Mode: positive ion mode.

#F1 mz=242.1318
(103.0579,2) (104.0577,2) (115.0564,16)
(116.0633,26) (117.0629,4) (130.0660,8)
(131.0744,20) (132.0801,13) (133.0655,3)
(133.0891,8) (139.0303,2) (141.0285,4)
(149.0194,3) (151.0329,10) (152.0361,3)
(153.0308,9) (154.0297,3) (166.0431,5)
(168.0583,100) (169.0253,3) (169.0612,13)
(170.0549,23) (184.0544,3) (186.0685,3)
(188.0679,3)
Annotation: Likely threo-Dihydrobupropion, CC(NC(C)(C)C)C(O)c1cccc(Cl)c1 (C13H20ClNO, [M+H]+). A better scan would help confirm this. (p = 0.89). Retention 2.9 min.
Assigned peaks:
  132.0801 C9H10N+
  168.0583 C9H11ClN+ (C4H10O lost)
Chance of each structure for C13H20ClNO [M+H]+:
  89% threo-Dihydrobupropion, CC(NC(C)(C)C)C(O)c1cccc(Cl)c1
  11% not listed

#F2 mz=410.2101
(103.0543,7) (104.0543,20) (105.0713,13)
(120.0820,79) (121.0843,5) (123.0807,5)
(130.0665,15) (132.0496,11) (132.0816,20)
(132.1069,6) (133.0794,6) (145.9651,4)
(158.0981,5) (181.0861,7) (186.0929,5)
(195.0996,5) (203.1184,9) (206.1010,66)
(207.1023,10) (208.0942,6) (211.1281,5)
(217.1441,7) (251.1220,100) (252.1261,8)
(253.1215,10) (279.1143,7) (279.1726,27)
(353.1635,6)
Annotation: [M+H]+ of C20H31N3O4S; a weak lead is Met-Phe-Leu, CSCCC(N)C(=O)NC(Cc1ccccc1)C(=O)NC(CC(C)C)C(=O)O or something close to it. Class: Polypeptides. (p = 0.52). Retention 2.9 min.
Assigned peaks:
  103.0543 C8H7+
  123.0807 C8H11O+
  132.0816 C9H10N+
  133.0794 C5H13N2S+
  158.0981 C8H16NS+
  181.0861 C10H13O3+
  186.0929 C9H16NOS+
  203.1184 C12H15N2O+
  206.1010 C12H16NS+
  217.1441 C11H21O4+
  251.1220 C13H19N2OS+
  279.1143 C14H19N2O2S+
  279.1726 C12H27N2O3S+
Chance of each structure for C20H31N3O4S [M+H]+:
  43% Met-Phe-Leu, CSCCC(N)C(=O)NC(Cc1ccccc1)C(=O)NC(CC(C)C)C(=O)O
  6% Met-Phe-Ile, CCC(C)C(NC(=O)C(Cc1ccccc1)NC(=O)C(N)CCSC)C(=O)O
  51% not listed

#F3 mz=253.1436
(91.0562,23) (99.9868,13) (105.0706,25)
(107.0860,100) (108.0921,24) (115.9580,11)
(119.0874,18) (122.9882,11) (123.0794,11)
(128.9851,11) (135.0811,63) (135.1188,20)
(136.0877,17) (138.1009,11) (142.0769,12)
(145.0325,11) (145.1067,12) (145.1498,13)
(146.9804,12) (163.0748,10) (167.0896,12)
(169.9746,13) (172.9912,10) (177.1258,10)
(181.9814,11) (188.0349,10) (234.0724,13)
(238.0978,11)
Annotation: Best ion formula, uncertain: C14H21O4+. Retention 3.2 min.

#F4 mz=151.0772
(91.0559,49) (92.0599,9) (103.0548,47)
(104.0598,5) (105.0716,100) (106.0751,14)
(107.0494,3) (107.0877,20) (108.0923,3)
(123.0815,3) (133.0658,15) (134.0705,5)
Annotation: Losses from the precursor: H2O to 133.0658, CO2 to 107.0877, CH2O2 to 105.0716, C2H4O2 to 91.0559. Low-mass fragments fit 103.0548 C8H7+. No confident formula. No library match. Retention 3.5 min.

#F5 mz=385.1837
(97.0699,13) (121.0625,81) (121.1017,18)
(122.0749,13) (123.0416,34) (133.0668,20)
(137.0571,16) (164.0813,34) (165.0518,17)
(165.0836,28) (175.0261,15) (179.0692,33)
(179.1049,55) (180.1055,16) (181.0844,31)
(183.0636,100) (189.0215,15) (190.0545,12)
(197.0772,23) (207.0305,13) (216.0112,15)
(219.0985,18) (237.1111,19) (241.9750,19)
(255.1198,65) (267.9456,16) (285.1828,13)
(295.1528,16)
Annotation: [M+H]+ of C19H28O8; a weak lead is Artesunate, CC1CCC2C(C)C(OC(=O)CCC(=O)O)OC3OC4(C)CCC1C32OO4 or something close to it. Much of the strong signal is not assigned to this ion. Retention 3.6 min.

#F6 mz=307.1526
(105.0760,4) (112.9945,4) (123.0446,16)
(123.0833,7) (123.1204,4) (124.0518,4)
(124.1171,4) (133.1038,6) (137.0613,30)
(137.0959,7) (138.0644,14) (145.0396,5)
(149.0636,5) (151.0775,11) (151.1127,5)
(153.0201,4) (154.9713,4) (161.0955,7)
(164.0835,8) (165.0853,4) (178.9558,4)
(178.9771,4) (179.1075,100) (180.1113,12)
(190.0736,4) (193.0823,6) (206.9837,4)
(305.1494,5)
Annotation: Best ion formula, uncertain: C17H23O5+. (p = 0.80). Retention 3.6 min.
Assigned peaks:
  123.0446 C7H7O2+
  137.0959 C9H13O+
  161.0955 C11H13O+
  179.1075 C11H15O2+

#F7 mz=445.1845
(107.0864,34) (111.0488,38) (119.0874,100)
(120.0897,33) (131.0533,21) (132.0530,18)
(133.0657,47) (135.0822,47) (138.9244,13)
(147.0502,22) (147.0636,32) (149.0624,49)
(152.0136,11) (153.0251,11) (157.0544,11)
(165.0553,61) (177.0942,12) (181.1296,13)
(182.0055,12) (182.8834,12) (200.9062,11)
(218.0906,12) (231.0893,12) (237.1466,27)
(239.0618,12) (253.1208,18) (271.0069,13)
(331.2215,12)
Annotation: Best ion formula, uncertain: C24H29O8+. A better scan would help confirm this. Much of the strong signal is not assigned to this ion. Retention 3.7 min.

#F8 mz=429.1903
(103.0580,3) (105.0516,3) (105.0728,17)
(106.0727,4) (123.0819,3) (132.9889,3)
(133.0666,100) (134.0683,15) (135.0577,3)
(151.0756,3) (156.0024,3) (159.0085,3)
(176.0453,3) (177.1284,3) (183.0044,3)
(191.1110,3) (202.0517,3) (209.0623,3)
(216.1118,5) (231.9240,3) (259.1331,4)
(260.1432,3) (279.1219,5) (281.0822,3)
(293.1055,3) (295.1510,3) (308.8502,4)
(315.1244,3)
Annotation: Best ion formula, uncertain: C24H29O7+. A better scan would help confirm this. Much of the strong signal is not assigned to this ion. Retention 3.8 min.

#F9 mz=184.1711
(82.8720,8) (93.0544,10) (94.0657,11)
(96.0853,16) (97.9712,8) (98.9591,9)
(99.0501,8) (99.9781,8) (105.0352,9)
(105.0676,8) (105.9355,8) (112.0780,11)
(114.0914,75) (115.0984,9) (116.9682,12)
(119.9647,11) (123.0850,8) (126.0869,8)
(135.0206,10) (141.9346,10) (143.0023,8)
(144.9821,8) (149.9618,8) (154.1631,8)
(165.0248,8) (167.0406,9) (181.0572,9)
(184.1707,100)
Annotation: No confident formula. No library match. Retention 3.8 min.

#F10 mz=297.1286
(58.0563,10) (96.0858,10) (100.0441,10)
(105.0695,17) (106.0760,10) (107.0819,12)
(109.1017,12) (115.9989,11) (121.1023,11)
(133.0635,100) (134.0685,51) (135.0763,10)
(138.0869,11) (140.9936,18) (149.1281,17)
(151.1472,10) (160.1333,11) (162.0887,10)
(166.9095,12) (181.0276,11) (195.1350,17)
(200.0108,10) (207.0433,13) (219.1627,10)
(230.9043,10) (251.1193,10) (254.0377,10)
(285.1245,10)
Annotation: Losses from the precursor: C6H10O5 to 135.0763. Ranked ion formulas (unconfirmed): C10H21N2O8+ (score 0.50, explains 67%). Top candidate: [M+H]+ of C10H20N2O8. Assuming C10H21N2O8+: fragments: 195.1350 C7H19N2O4+, 160.1333 C8H18NO2+, 149.1281 C6H17N2O2+, 140.9936 C4HN2O4+, 135.0763 C4H11N2O3+, 133.0635 C9H9O+, 115.9989 C3H2NO4+, 109.1017 C8H13+, 107.0819 C3H11N2O2+, 105.0695 C8H9+. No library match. Retention 4.0 min.

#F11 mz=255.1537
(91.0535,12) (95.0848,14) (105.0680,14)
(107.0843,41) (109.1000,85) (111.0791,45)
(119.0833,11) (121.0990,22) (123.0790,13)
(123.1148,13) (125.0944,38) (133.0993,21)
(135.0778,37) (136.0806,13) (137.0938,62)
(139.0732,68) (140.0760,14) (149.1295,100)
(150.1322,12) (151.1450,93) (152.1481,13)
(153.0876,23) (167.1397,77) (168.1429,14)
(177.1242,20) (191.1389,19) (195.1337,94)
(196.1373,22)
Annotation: Best ion formula, uncertain: C12H24NaO4+. A better scan would help confirm this. (p = 0.51). Retention 4.0 min.
Assigned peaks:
  91.0535 C7H7+
  95.0848 C7H11+
  107.0843 C8H11+
  109.1000 C8H13+
  135.0778 C7H12NaO+
  137.0938 C7H14NaO+
  139.0732 C6H12NaO2+
  153.0876 C7H14NaO2+
  167.1397 C9H20NaO+ (C3H4O3 lost)
  177.1242 C10H18NaO+ (C2H6O3 lost)
  191.1389 C11H20NaO+ (CH2O2 + H2O lost)
  195.1337 C10H20NaO2+ (C2H4O2 lost)

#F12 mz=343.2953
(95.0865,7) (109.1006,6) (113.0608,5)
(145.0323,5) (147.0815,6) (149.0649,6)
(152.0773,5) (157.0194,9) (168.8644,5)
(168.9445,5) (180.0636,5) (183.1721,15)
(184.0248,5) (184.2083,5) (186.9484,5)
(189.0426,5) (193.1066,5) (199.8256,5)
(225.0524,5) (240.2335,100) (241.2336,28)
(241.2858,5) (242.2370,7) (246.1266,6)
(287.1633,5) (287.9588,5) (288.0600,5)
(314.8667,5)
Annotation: Best ion formula, uncertain: C19H39N2O3+. Class: Carboxylic acids and derivatives. (p = 0.89). Retention 4.0 min.
Assigned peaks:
  95.0865 C7H11+
  109.1006 C8H13+
  240.2335 C15H30NO+

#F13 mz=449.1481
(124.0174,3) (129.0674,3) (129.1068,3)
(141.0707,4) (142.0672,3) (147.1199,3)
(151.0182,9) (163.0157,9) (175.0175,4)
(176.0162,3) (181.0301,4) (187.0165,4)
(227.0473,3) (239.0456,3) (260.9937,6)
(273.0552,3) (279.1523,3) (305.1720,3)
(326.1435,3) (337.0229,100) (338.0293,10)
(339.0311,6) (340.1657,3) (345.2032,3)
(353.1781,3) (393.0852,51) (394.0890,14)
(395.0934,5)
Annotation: Best ion formula, uncertain: C19H31O8P2+. A better scan would help confirm this. (p = 0.71). Retention 4.1 min.
Assigned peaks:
  163.0157 C5H8O4P+
  260.9937 C5H11O8P2+
  337.0229 C11H15O8P2+
  393.0852 C15H23O8P2+ (C4H8 lost)
Chance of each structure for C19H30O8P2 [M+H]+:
  32% CC(C)(C)c1ccc(OP2(=O)OCC3(COP(=O)(O)OC3)CO2)c(C(C)(C)C)c1
  68% not listed

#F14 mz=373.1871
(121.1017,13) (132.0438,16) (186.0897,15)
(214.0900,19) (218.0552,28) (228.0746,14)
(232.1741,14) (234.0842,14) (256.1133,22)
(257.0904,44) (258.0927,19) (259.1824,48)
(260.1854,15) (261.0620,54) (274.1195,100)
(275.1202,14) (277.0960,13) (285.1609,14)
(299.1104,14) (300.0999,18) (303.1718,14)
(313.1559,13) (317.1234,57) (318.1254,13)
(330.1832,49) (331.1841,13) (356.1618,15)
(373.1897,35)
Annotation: Probably not a sample metabolite as such: calcium adduct ion, CaC15H31N3O5+. (p = 0.74). Retention 4.1 min.

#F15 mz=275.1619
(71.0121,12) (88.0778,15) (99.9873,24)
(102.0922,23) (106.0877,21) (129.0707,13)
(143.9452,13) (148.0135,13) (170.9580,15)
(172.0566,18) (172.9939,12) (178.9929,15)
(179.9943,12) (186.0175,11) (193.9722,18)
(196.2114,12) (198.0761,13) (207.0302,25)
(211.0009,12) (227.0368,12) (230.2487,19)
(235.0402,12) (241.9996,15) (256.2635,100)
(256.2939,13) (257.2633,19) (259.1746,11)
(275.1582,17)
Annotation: Best ion formula, uncertain: C12H23N2O5+. This spectrum alone may not be enough to confirm it. Retention 4.2 min.

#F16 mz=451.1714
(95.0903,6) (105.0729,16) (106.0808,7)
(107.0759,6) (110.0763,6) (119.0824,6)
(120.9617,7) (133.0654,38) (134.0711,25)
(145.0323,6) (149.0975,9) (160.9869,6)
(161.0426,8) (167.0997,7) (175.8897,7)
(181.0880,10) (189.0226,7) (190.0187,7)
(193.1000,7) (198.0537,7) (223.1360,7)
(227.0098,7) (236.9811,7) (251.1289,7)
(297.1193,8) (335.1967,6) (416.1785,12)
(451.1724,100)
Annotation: Best ion formula, uncertain: C24H28NaO7+. This ion alone may not settle the call. Retention 4.2 min.

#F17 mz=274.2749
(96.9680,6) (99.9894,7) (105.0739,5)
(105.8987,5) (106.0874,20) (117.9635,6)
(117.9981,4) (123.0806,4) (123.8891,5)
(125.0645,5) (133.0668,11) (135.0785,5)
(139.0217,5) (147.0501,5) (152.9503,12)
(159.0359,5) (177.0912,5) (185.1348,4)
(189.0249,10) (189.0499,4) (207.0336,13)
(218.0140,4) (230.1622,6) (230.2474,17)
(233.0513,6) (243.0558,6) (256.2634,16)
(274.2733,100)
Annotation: Best ion formula, uncertain: C16H36NO2+. Retention 4.2 min.

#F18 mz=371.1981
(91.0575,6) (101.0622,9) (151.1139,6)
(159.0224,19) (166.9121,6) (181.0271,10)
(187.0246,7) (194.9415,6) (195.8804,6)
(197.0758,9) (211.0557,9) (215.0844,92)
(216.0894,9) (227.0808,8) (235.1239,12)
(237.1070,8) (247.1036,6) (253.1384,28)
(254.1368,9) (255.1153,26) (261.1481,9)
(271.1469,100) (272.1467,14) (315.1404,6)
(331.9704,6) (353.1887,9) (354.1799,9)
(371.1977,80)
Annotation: Best ion formula, uncertain: C21H27N2O4+. A better scan would help confirm this. Much of the strong signal is not assigned to this ion. Retention 4.3 min.

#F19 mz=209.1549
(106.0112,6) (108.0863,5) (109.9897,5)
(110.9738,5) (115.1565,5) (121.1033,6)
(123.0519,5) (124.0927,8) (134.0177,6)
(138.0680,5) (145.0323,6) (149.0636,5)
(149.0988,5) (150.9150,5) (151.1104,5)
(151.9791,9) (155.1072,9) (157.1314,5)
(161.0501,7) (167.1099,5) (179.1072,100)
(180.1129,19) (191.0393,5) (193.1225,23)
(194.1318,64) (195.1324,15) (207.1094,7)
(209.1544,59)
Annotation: Ion C13H21O2+, likely [M+H]+ of C13H20O2; structure open. A better scan would help confirm this. (p = 0.88). Retention 4.3 min.
Assigned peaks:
  151.1104 C10H15O+ (C3H6O lost)
  155.1072 C9H15O2+ (C4H6 lost)
  179.1072 C11H15O2+ (C2H6 lost)
  193.1225 C12H17O2+ (CH4 lost)
  209.1544 C13H21O2+ (precursor)

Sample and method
Organism: Homo sapiens
Acquired on: maXis
Study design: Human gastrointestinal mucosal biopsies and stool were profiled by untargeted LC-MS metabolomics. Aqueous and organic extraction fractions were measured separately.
Method: organic extract, maXis
Material: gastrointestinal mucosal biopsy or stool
Project: Human dataset
Repository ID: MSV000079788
